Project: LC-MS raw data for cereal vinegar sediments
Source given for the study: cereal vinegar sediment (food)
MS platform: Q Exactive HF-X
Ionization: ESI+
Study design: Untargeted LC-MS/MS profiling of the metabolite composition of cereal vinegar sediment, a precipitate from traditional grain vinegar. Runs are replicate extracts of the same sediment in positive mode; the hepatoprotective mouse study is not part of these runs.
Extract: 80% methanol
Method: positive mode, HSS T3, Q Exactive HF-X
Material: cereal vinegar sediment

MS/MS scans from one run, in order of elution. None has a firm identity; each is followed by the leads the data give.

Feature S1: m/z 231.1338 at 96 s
{"mz": [86.061, 88.076, 97.029, 112.076, 116.071, 124.076, 166.086, 168.066, 186.076, 196.097, 202.108, 214.072, 214.108], "intensity": [6, 23, 4, 5, 11, 10, 8, 47, 48, 9, 4, 100, 63], "ann": ["C4H8NO+", "C4H10NO+", "C5H5O2+", "C6H10NO+", "C5H10NO2+", "C7H10NO+", "C9H12NO2+ (CH7NO2 lost)", "C8H10NO3+ (C2H9NO lost)", "C8H12NO4+ (C2H7N lost)", "C10H14NO3+ (H2O + NH3 lost)", "C9H16NO4+ (CH3N lost)", "", "C10H16NO4+ (NH3 lost)"]}
Result: Ion formula probably C10H19N2O4+.

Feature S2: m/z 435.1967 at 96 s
{"mz": [84.082, 128.071, 133.065, 176.108, 192.102, 194.118, 223.067, 246.134, 254.102, 265.077, 277.078, 279.093, 303.034, 319.166, 337.099, 351.157, 399.180, 435.200], "intensity": [21, 25, 16, 26, 13, 36, 9, 9, 10, 17, 14, 10, 100, 16, 13, 12, 8, 38], "ann": ["C5H10N+", "C6H10NO2+", "C9H9O+", "C11H14NO+", "C11H14NO2+", "C11H16NO2+", "", "", "", "", "", "", "", "C17H23N2O4+", "", "C17H23N2O6+ (CH8O4 lost)", "", "C18H31N2O10+ (precursor)"]}
Result: Ion formula probably C18H31N2O10+. This ion alone may not settle the call.

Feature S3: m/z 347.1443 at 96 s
{"mz": [70.066, 73.029, 84.082, 116.071, 147.113, 168.065, 184.060, 185.064, 186.076, 191.101, 213.124, 214.071, 216.087, 248.161, 329.105, 329.144, 330.122, 347.148], "intensity": [18, 21, 14, 18, 13, 12, 26, 31, 14, 15, 11, 27, 30, 13, 11, 19, 32, 100], "ann": ["C4H8N+", "C3H5O2+", "C5H10N+", "C5H10NO2+", "C6H15N2O2+", "", "", "", "", "", "C10H17N2O3+", "C9H12NO5+", "C9H14NO5+", "", "", "", "", "C14H23N2O8+ (precursor)"]}
Result: Ion formula probably C14H23N2O8+. This ion alone may not settle the call.

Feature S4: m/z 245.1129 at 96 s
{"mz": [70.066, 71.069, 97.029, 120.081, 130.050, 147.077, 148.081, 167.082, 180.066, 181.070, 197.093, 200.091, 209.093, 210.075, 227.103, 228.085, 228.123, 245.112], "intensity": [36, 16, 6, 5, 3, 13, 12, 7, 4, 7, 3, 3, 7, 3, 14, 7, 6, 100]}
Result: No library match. No confident formula. Neutral losses: H2O to 227.103, 2 H2O to 209.093. By mass alone: 167.082 C8H11N2O2+, 147.077 C5H11N2O3+, 130.050 C5H8NO3+, 120.081 C8H10N+, 97.029 C5H5O2+, 70.066 C4H8N+. Commonly read as 70.066 (proline immonium), though other structures fit.

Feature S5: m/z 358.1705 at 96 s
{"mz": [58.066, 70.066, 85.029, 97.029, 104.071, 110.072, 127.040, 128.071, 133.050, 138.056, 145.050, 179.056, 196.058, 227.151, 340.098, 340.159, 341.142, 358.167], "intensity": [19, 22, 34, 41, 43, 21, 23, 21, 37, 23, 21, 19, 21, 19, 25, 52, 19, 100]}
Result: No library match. No confident formula. By mass alone: 138.056 C7H8NO2+, 133.050 C5H9O4+, 128.071 C6H10NO2+, 127.040 C6H7O3+, 110.072 C5H8N3+, 104.071 C4H10NO2+, 97.029 C5H5O2+, 85.029 C4H5O2+, 70.066 C4H8N+, 58.066 C3H8N+. Commonly read as 110.072 (histidine immonium), 70.066 (proline immonium), though other structures fit.

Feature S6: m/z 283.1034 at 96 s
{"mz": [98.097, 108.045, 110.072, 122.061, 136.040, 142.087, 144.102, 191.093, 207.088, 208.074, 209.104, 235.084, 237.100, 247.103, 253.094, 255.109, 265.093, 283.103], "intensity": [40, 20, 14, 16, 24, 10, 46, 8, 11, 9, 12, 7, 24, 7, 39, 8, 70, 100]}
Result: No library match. No confident formula. Neutral losses: H2O to 265.093, CH2O to 253.094, CH2O2 to 237.100, C2H2O3 to 209.104. By mass alone: 144.102 C7H14NO2+, 142.087 C7H12NO2+, 122.061 C7H8NO+, 110.072 C5H8N3+, 108.045 C6H6NO+, 98.097 C6H12N+. Commonly read as 110.072 (histidine immonium), though other structures fit.

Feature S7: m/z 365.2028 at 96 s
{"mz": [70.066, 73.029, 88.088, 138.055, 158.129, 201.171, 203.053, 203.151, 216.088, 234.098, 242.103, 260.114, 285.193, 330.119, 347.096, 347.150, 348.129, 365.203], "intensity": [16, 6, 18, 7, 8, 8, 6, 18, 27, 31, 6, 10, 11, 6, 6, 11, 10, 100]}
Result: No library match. Ranked ion formulas (unconfirmed): C14H29N4O7+ (score 0.75, explains 74%). The first would be C14H28N4O7 as [M+H]+. Under C14H29N4O7+: assigned ions: 285.193 C13H25N4O3+, 260.114 C11H18NO6+, 242.103 C11H16NO5+, 234.098 C9H16NO6+, 216.088 C9H14NO5+, 203.151 C8H19N4O2+, 201.171 C9H21N4O+, 158.129 C7H16N3O+, 138.055 C7H8NO2+, 88.088 C3H10N3+, 73.029 C3H5O2+, 70.066 C4H8N+. Neutral losses: C6H10O5 to 203.151.

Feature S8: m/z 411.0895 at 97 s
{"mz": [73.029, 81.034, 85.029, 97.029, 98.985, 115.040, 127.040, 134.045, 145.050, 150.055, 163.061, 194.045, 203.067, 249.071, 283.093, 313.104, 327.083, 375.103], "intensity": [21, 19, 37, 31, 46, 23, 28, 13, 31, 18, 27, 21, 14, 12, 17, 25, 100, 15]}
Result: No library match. No confident formula. By mass alone: 127.040 C6H7O3+, 115.040 C5H7O3+, 97.029 C5H5O2+, 85.029 C4H5O2+, 81.034 C5H5O+, 73.029 C3H5O2+.

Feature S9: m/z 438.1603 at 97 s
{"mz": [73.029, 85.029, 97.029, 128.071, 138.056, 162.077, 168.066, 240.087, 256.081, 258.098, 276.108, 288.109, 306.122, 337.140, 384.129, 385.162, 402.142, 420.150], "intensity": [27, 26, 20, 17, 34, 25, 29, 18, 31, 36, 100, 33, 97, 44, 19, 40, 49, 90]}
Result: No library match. No confident formula. Neutral losses: 2 H2O to 402.142, C6H10O5 to 276.108, C6H12O6 to 258.098. By mass alone: 138.056 C7H8NO2+, 128.071 C6H10NO2+, 97.029 C5H5O2+, 85.029 C4H5O2+, 73.029 C3H5O2+.

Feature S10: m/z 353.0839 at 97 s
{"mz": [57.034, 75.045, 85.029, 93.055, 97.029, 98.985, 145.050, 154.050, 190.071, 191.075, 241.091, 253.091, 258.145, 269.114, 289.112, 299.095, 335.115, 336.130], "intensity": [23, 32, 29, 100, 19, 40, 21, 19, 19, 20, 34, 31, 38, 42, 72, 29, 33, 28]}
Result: Ion formula probably C14H18NaO9+.

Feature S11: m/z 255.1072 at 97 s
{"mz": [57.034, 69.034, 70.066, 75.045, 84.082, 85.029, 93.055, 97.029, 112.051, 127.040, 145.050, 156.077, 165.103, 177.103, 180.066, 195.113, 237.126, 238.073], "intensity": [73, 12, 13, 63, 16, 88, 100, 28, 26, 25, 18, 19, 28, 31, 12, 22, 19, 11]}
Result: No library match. No confident formula. Neutral losses: C6H10O5 to 93.055, C6H12O6 to 75.045. By mass alone: 156.077 C6H10N3O2+, 127.040 C6H7O3+, 112.051 C4H6N3O+, 97.029 C5H5O2+, 93.055 C3H9O3+, 85.029 C4H5O2+, 75.045 C3H7O2+, 70.066 C4H8N+, 69.034 C4H5O+, 57.034 C3H5O+.

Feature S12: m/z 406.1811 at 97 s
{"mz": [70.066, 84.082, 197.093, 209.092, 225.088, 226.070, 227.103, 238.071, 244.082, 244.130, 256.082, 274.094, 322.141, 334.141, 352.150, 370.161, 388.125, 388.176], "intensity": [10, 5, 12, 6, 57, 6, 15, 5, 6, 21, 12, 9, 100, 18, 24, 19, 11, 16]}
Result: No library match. No confident formula. Neutral losses: 2 H2O to 370.161, 3 H2O to 352.150, C6H10O5 to 244.130. By mass alone: 84.082 C5H10N+, 70.066 C4H8N+.

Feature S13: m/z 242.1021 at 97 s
{"mz": [70.066, 81.034, 97.029, 111.045, 116.071, 124.087, 163.076, 166.087, 168.077, 180.102, 196.059, 196.097, 198.077, 198.113, 214.083, 214.107, 224.092, 242.102], "intensity": [4, 7, 13, 4, 3, 7, 3, 3, 18, 5, 3, 13, 3, 5, 17, 3, 6, 100], "ann": ["C4H8N+", "C5H5O+", "C5H5O2+", "C6H7O2+", "C5H10NO2+", "", "C10H11O2+ (CH5NO3 lost)", "C9H12NO2+ (C2H4O3 lost)", "", "C10H14NO2+ (CH2O3 lost)", "", "C10H14NO3+ (CH2O2 lost)", "C9H12NO4+ (C2H4O lost)", "C10H16NO3+ (CO2 lost)", "", "C10H16NO4+ (CO lost)", "C11H14NO4+ (H2O lost)", "C11H16NO5+ (precursor)"]}
Result: Composition C11H16NO5+; not identified further. This ion alone may not settle the call.

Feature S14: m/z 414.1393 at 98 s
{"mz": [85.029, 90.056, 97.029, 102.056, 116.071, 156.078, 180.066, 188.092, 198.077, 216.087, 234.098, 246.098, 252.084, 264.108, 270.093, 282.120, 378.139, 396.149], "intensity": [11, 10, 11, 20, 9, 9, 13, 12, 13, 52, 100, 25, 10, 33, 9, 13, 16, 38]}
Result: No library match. No confident formula. By mass alone: 116.071 C5H10NO2+, 102.056 C4H8NO2+, 97.029 C5H5O2+, 90.056 C3H8NO2+, 85.029 C4H5O2+.

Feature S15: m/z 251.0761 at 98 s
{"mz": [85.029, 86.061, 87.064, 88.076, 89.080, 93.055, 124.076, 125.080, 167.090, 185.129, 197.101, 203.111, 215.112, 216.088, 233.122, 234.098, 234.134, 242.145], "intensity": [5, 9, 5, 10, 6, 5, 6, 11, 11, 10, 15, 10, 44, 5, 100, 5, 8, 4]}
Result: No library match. No confident formula. By mass alone: 124.076 C7H10NO+, 93.055 C3H9O3+, 88.076 C4H10NO+, 86.061 C4H8NO+, 85.029 C4H5O2+.

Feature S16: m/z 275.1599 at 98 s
{"mz": [70.066, 84.081, 97.029, 102.056, 113.071, 128.071, 129.103, 130.087, 142.087, 143.081, 197.093, 205.083, 209.129, 227.103, 239.103, 257.111, 258.099, 258.135], "intensity": [33, 49, 28, 24, 24, 24, 24, 29, 62, 22, 45, 41, 23, 38, 63, 100, 76, 71], "ann": ["C4H8N+", "C5H10N+", "C5H5O2+", "C4H8NO2+", "C5H9N2O+", "C6H10NO2+", "C6H13N2O+", "C6H12NO2+", "C7H12NO2+", "C6H11N2O2+", "C9H13N2O3+ (C3H10O2 lost)", "C7H13N2O5+ (C5H10 lost)", "C11H17N2O2+ (CH6O3 lost)", "C10H15N2O4+ (C2H8O lost)", "", "", "", "C12H20NO5+ (NH3 lost)"]}
Result: Ion formula probably C12H23N2O5+.

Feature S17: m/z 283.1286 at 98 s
{"mz": [96.045, 108.045, 136.040, 142.087, 144.102, 180.102, 188.092, 283.130], "intensity": [18, 4, 5, 100, 7, 6, 38, 25], "ann": ["C5H6NO+", "C6H6NO+", "C7H6NO2+", "C7H12NO2+", "C7H14NO2+", "C10H14NO2+", "C8H14NO4+ (C5H5NO lost)", "C13H19N2O5+ (precursor)"]}
Result: Ion formula probably C13H19N2O5+.

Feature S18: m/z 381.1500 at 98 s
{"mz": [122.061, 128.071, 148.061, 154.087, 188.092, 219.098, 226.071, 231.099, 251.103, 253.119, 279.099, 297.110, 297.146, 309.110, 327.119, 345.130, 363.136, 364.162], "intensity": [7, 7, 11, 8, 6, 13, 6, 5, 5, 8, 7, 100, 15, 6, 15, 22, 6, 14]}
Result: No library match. No confident formula. Neutral losses: 2 H2O to 345.130, 3 H2O to 327.119, C6H10O5 to 219.098. By mass alone: 154.087 C8H12NO2+, 128.071 C6H10NO2+, 122.061 C7H8NO+.

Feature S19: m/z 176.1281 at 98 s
{"mz": [70.066, 73.029, 87.045, 90.056, 98.061, 112.076, 116.071, 117.055, 130.087, 140.071, 158.082, 176.129], "intensity": [5, 4, 38, 13, 33, 13, 52, 100, 20, 25, 28, 79], "ann": ["C4H8N+", "C3H5O2+", "C4H7O2+ (C4H11NO lost)", "C3H8NO2+ (C5H10O lost)", "C5H8NO+ (C3H10O2 lost)", "C6H10NO+ (C2H8O2 lost)", "C5H10NO2+ (C3H8O lost)", "C5H9O3+ (C3H9N lost)", "C6H12NO2+ (C2H6O lost)", "", "", "C8H18NO3+ (precursor)"]}
Result: Ion C8H18NO3+, likely [M]+ of C8H18NO3; structure open.

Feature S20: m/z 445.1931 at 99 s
{"mz": [70.066, 116.071, 204.098, 274.141, 302.136, 319.162], "intensity": [6, 12, 78, 6, 7, 100], "ann": ["C4H8N+", "C5H10NO2+", "C7H14N3O4+", "C11H20N3O5+", "C12H20N3O6+", "C12H23N4O6+"]}
Result: Ion C18H29N4O9+, likely [M+H]+ of C18H28N4O9; structure open.

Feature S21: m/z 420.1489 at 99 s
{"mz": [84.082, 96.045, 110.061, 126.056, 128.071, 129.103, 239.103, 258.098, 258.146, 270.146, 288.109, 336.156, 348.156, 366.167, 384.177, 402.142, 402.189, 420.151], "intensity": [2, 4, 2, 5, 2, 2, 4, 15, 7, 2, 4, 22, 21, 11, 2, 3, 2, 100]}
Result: Ion formula probably C17H26NO11+. This ion alone may not settle the call.

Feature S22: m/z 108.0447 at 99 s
{"mz": [53.039, 55.019, 68.014, 80.050, 81.034, 108.045], "intensity": [27, 9, 8, 21, 4, 100], "ann": ["C4H5+ (C2HNO lost)", "C3H3O+ (C3H3N lost)", "C3H2NO+ (C3H4 lost)", "C5H6N+ (CO lost)", "C5H5O+ (HCN lost)", "C6H6NO+ (precursor)"]}
Result: Ion formula probably C6H6NO+.
Chance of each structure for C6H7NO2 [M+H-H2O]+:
  0.17 3-amino-4-hydroxycyclohexa-2,5-dien-1-one, NC1=CC(=O)C=CC1O
  0.07 6-(hydroxymethyl)pyridin-3-ol, OCc1ccc(O)cn1
  0.05 2-(hydroxymethyl)-3H-pyridin-4-one, O=C1C=CN=C(CO)C1
  0.71 other

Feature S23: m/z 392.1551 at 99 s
{"mz": [128.071, 212.092, 242.103, 260.113, 284.114, 302.123, 310.130, 326.124, 328.140, 338.124, 344.135, 356.135, 374.145, 392.156], "intensity": [4, 25, 8, 7, 13, 4, 4, 12, 12, 10, 34, 42, 100, 82], "ann": ["C6H10NO2+", "C10H14NO4+", "C11H16NO5+", "C11H18NO6+", "C13H18NO6+", "", "C15H20NO6+ (CH6O4 lost)", "C15H20NO7+ (CH6O3 lost)", "C15H22NO7+ (CH2O2 + H2O lost)", "C16H20NO7+ (3 H2O lost)", "C15H22NO8+ (CH4O2 lost)", "C16H22NO8+ (2 H2O lost)", "C16H24NO9+ (H2O lost)", "C16H26NO10+ (precursor)"]}
Result: Ion formula probably C16H26NO10+. This scan alone may not settle the call.

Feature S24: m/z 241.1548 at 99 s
{"mz": [70.066, 81.034, 84.045, 84.081, 97.029, 111.045, 116.071, 130.087, 151.123, 152.071, 162.092, 166.087, 180.102, 196.097, 198.113, 214.108, 224.092, 241.155], "intensity": [4, 6, 2, 4, 9, 3, 3, 3, 17, 3, 5, 3, 13, 10, 4, 2, 6, 100], "ann": ["C4H8N+", "C5H5O+", "C4H6NO+", "C5H10N+", "C5H5O2+", "C6H7O2+", "C5H10NO2+", "C6H12NO2+", "C9H15N2+ (C3H6O3 lost)", "C8H10NO2+ (C4H11NO lost)", "C10H12NO+ (C2H9NO2 lost)", "C9H12NO2+ (C3H9NO lost)", "C10H14NO2+ (C2H7NO lost)", "", "C10H16NO3+ (C2H5N lost)", "", "", "C12H21N2O3+ (precursor)"]}
Result: Ion formula probably C12H21N2O3+.

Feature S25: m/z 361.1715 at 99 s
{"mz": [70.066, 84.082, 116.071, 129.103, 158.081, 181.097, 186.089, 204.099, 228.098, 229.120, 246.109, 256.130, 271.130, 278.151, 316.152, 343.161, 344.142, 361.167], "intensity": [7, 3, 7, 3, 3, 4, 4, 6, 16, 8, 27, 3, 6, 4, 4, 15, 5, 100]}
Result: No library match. No confident formula. Neutral losses: CH3NO to 316.152. By mass alone: 129.103 C6H13N2O+, 116.071 C5H10NO2+, 84.082 C5H10N+, 70.066 C4H8N+. Commonly read as 70.066 (proline immonium), though other structures fit.
